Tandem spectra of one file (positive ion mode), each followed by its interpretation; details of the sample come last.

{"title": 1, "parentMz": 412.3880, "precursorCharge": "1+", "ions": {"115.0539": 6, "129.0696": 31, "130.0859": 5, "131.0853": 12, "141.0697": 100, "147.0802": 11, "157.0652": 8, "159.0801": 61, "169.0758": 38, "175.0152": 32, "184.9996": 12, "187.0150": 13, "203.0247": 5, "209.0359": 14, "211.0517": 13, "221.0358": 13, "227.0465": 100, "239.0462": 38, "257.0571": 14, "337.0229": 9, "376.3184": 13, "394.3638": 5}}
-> Fragments with one fitting formula: 141.0697 C11H9+, 131.0853 C10H11+, 130.0859 C6H12NO2+, 129.0696 C10H9+, 115.0539 C9H7+. RT 23.1 min.

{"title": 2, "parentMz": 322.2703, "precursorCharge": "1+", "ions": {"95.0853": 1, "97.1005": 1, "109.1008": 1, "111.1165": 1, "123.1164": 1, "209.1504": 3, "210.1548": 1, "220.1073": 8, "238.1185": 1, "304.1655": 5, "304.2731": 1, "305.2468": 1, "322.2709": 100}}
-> The ion is C18H37NNaO2+. Another ion of the same compound would help confirm this. RT 23.1 min.

{"title": 3, "parentMz": 360.3099, "ions": {"91.0539": [44, "C7H7+"], "119.0851": [78, "C9H11+"], "135.1171": [12, "C10H15+"], "136.1119": 49, "136.9535": 12, "149.0591": 24, "222.1849": 19, "224.8423": 14, "262.2151": [100, "C17H28NO+ loss of C3H14O3"], "265.9108": 11, "268.2997": [40, "C18H38N+ loss of C2H4O4"], "277.2226": 10, "304.0808": 38, "342.2782": 62}}
-> Tentative composition C20H42NO4+. This spectrum alone may not be enough to confirm it. Estimated probability 0.56. RT 23.2 min.

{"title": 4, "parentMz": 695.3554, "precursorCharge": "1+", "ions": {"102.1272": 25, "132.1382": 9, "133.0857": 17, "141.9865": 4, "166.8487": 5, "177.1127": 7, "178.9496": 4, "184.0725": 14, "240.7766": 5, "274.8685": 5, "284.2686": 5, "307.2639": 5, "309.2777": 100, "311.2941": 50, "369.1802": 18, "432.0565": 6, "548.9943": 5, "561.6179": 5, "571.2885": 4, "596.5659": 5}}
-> Fragments with one fitting formula: 133.0857 C6H13O3+, 132.1382 C7H18NO+, 102.1272 C6H16N+. Possible markers: 133.0857 (polyethylene glycol unit). RT 23.3 min.

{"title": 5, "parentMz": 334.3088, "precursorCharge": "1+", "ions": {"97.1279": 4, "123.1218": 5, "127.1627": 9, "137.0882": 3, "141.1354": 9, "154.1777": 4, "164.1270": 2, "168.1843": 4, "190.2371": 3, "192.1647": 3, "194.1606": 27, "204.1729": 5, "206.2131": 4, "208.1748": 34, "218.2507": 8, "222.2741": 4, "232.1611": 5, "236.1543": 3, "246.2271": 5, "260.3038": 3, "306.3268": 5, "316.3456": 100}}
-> The ion is C22H40NO+. A better scan would help confirm this. Some main peaks are unassigned, so the spectrum may be mixed. RT 23.4 min.

{"title": 6, "parentMz": 300.2897, "precursorCharge": "1+", "ions": {"95.0851": [10, "C7H11+"], "97.1007": [4, "C7H13+"], "109.1010": [8, "C8H13+ loss of C10H25NO2"], "111.1162": 1, "123.1169": [3, "C9H15+ loss of C9H23NO2"], "135.8367": 1, "137.1324": 2, "149.0606": 2, "208.2585": 1, "221.2258": 1, "232.9283": 1, "239.2360": [8, "C16H31O+ loss of C2H7NO"], "241.1640": 1, "259.8683": 1, "270.2787": 2, "271.9625": 1, "282.2788": [33, "C18H36NO+ loss of H2O"], "282.3157": 3, "283.2627": [79, "C18H35O2+ loss of NH3"], "300.2893": [100, "C18H38NO2+ precursor"]}}
-> [M+H]+ of C18H37NO2; a weak lead is Palmitoylethanolamide, CCCCCCCCCCCCCCCC(=O)NCCO or something close to it. Likely class: Organonitrogen compounds. Estimated probability 0.52. RT 23.7 min.
Chance of each structure for C18H37NO2 [M+H]+: Palmitoylethanolamide, CCCCCCCCCCCCCCCC(=O)NCCO, p=0.52 | 2-aminoethyl hexadecanoate, CCCCCCCCCCCCCCCC(=O)OCCN, p=0.04 | not listed, p=0.44

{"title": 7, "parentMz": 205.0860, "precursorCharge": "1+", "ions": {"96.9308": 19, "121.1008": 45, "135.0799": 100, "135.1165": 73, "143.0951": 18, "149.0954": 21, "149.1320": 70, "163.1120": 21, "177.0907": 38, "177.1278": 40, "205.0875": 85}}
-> Tentative composition C12H13O3+. RT 23.7 min.

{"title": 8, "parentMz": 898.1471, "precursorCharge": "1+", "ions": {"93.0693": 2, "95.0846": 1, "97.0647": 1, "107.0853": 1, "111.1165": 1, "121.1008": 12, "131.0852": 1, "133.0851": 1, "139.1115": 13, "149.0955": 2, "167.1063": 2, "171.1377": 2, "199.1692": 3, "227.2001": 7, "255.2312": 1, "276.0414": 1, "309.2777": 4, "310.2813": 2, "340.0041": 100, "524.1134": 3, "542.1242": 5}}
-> Fragments with one fitting formula: 139.1115 C9H15O+, 121.1008 C9H13+. RT 23.8 min.

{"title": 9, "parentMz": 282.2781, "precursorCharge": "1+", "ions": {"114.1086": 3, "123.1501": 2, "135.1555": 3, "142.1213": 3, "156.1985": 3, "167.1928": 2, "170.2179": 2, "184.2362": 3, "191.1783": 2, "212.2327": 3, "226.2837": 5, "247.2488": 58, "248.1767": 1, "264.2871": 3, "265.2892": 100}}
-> The ion is C18H36NO+. A better scan would help confirm this. Some main peaks are unassigned, so the spectrum may be mixed. RT 24.1 min.

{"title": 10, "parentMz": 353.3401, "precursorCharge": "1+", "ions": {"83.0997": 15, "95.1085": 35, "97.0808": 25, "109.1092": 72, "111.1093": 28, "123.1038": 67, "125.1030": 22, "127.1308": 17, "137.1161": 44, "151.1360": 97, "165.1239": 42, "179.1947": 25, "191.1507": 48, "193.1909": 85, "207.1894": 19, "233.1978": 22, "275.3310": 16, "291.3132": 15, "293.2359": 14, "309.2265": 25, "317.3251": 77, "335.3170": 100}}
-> The ion is C23H45O2+. A better scan would help confirm this. Some main peaks are unassigned, so the spectrum may be mixed. RT 24.2 min.

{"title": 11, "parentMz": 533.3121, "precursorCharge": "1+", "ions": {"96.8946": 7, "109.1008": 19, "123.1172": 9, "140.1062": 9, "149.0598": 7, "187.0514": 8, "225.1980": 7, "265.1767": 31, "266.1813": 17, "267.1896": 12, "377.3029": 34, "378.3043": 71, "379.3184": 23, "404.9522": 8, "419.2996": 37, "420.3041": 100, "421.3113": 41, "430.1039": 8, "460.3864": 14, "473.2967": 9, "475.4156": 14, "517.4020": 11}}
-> Fragments with one fitting formula: 140.1062 C8H14NO+, 109.1008 C8H13+. RT 24.2 min.

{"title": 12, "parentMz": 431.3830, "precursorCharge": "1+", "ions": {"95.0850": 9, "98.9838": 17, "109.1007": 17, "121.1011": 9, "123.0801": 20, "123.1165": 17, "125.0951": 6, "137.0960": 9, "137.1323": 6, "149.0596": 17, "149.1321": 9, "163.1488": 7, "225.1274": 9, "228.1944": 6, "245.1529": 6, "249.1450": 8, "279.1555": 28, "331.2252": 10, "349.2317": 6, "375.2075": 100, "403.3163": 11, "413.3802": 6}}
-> Fragments with one fitting formula: 149.1321 C11H17+, 137.1323 C10H17+, 137.0960 C9H13O+, 123.1165 C9H15+, 123.0801 C8H11O+, 121.1011 C9H13+, 109.1007 C8H13+, 95.0850 C7H11+. RT 24.2 min.

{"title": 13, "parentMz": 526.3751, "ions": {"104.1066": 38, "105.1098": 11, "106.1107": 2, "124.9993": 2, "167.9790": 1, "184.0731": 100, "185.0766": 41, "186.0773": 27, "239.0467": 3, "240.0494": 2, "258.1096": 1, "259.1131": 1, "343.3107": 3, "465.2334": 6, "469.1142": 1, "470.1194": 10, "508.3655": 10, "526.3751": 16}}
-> The ion is C26H55NO7P+. Likely class: Glycerophospholipids. The selected precursor is its M+2 isotope peak. Estimated probability 0.91. RT 24.3 min.

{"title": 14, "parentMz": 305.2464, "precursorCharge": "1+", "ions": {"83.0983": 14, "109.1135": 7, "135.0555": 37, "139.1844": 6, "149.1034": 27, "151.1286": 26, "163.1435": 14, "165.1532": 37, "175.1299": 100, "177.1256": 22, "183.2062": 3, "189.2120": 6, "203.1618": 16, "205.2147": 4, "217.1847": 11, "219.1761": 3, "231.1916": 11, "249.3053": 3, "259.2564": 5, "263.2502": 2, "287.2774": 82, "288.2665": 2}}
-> Tentative composition C20H33O2+. A better scan would help confirm this. Some main peaks are unassigned, so the spectrum may be mixed. RT 24.3 min.

{"title": 15, "parentMz": 828.6016, "precursorCharge": "1+", "ions": {"95.0848": 2, "97.1009": 1, "109.1007": 2, "133.0858": [6, "C6H13O3+"], "171.1377": [58, "C10H19O2+"], "184.0728": 3, "199.1692": [8, "C12H23O2+"], "227.2002": [66, "C14H27O2+"], "283.2626": 1, "309.2780": [100, "C20H37O2+"], "475.3500": 6}}
-> Ion C42H86NO14+, likely [M+NH4]+ of C42H82O14; structure open. Estimated probability 0.82. RT 24.5 min.
Chance of each structure for C42H82O14 [M+NH4]+: CCCCCCCCCCCC(=O)OCCOCCOCCOCCOCCOCCOCCOCCOCCOCCOCCOC(=O)CCCCCCC, p=0.50 | CCCCCCCCCCCC(=O)OCCOCCOCCOCCOCCOCCOCCOCCOCCOCCOCCOC(=O)C(CC)CCCC, p=0.10 | not listed, p=0.40

{"title": 16, "parentMz": 209.1531, "precursorCharge": "1+", "ions": {"93.0695": [7, "C7H9+ loss of C6H12O2"], "95.0850": [30, "C7H11+ loss of C6H10O2"], "97.0645": [7, "C6H9O+ loss of C7H12O"], "100.1117": 42, "107.0851": [17, "C8H11+ loss of C5H10O2"], "109.1009": [10, "C8H13+ loss of C5H8O2"], "121.1010": [7, "C9H13+ loss of C4H8O2"], "131.0853": [9, "C10H11+ loss of C3H10O2"], "133.1005": [5, "C10H13+ loss of C3H8O2"], "135.0804": [4, "C9H11O+ loss of C4H10O"], "135.1167": [5, "C10H15+ loss of C3H6O2"], "139.1227": 15, "147.1165": [7, "C11H15+ loss of C2H6O2"], "149.0230": 13, "149.0956": [4, "C10H13O+ loss of C3H8O"], "149.1321": [19, "C11H17+ loss of C2H4O2"], "153.1385": 8, "163.1478": [12, "C12H19+ loss of CH2O2"], "173.1321": [27, "C13H17+ loss of 2 H2O"], "182.1900": 25, "191.1427": [20, "C13H19O+ loss of H2O"], "209.1534": [100, "C13H21O2+ precursor"]}}
-> The ion is C13H21O2+. Estimated probability 1.00. RT 24.5 min.

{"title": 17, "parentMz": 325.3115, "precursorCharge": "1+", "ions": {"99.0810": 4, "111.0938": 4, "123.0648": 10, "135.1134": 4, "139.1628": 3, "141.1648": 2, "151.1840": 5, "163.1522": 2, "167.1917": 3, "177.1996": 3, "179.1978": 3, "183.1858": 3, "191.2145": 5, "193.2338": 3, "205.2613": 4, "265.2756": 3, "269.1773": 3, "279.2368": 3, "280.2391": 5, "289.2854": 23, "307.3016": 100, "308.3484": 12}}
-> Neutral losses: H2O to 307.3016. Fragments with one fitting formula: 123.0648 C4H11O4+. RT 24.7 min.

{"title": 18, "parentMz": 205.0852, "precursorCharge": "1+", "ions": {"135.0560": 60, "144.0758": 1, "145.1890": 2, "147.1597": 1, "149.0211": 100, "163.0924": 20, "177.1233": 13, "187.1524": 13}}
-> Tentative composition C12H13O3+. Some main peaks are unassigned, so the spectrum may be mixed. RT 24.7 min.

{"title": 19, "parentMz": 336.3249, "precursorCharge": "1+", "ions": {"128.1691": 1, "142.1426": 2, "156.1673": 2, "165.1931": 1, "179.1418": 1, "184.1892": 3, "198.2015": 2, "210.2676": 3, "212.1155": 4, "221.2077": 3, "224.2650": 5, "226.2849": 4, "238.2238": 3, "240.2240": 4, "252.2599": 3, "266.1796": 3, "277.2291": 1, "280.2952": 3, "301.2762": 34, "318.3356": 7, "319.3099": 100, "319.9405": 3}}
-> The ion is C22H42NO+. A better scan would help confirm this. Some main peaks are unassigned, so the spectrum may be mixed. RT 24.8 min.

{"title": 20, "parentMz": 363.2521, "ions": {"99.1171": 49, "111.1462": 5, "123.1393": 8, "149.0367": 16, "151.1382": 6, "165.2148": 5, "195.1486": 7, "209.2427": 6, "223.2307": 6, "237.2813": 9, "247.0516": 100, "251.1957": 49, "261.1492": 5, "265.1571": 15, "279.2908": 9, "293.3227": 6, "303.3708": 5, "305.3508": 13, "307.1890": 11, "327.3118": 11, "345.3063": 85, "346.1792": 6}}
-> The ion is C22H35O4+. A better scan would help confirm this. RT 24.9 min.

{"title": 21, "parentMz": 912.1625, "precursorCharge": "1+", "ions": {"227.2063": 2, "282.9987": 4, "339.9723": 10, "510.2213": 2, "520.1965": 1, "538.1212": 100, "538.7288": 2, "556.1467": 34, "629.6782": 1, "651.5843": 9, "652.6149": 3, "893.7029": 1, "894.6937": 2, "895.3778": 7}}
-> [M+H]+ of C27H44N7O20P3S; best candidate, uncertain: 3-Hydroxy-3-methylglutaryl-CoA, CC(O)(CC(=O)O)CC(=O)SCCNC(=O)CCNC(=O)C(O)C(C)(C)COP(=O)(O)OP(=O)(O)OCC1OC(n2cnc3c(N)ncnc32)C(O)C1OP(=O)(O)O. A better scan would help confirm this. Estimated probability 0.53. RT 25.1 min.
Chance of each structure for C27H44N7O20P3S [M+H]+: 3-Hydroxy-3-methylglutaryl-CoA, CC(O)(CC(=O)O)CC(=O)SCCNC(=O)CCNC(=O)C(O)C(C)(C)COP(=O)(O)OP(=O)(O)OCC1OC(n2cnc3c(N)ncnc32)C(O)C1OP(=O)(O)O, p=0.53 | 3-Hydroxyadipyl-CoA, CC(C)(COP(=O)(O)OP(=O)(O)OCC1OC(n2cnc3c(N)ncnc32)C(O)C1OP(=O)(O)O)C(O)C(=O)NCCC(=O)NCCSC(=O)CC(O)CCC(=O)O, p=0.08 | 2-hydroxyadipoyl-CoA, CC(C)(COP(=O)(O)OP(=O)(O)OCC1OC(n2cnc3c(N)ncnc32)C(O)C1OP(=O)(O)O)C(O)C(=O)NCCC(=O)NCCSC(=O)C(O)CCCC(=O)O, p=0.03 | CC(O)(CCC(=O)SCCNC(=O)CCNC(=O)C(O)C(C)(C)COP(=O)(O)OP(=O)(O)OCC1OC(n2cnc3c(N)ncnc32)C(O)C1OP(=O)(O)O)C(=O)O, p=0.03 | not listed, p=0.33

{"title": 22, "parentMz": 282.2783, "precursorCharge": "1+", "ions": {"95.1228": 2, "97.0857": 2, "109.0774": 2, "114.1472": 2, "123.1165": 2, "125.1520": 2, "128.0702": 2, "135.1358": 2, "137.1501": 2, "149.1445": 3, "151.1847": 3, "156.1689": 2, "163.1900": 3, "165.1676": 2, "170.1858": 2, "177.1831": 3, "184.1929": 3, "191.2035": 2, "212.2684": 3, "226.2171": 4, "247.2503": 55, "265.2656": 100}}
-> The ion is C18H36NO+. A better scan would help confirm this. Some main peaks are unassigned, so the spectrum may be mixed. RT 25.2 min.

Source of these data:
Sample origin: Homo sapiens
Acquired on: LTQ Orbitrap Velos
Study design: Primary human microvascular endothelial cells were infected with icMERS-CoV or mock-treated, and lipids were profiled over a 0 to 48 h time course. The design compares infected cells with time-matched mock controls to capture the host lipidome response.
Extract: MPLEx chloroform phase (lipids)
Time: 0 h
Treatment: icMERS-CoV infection
Material: primary human microvascular endothelial cells
Method: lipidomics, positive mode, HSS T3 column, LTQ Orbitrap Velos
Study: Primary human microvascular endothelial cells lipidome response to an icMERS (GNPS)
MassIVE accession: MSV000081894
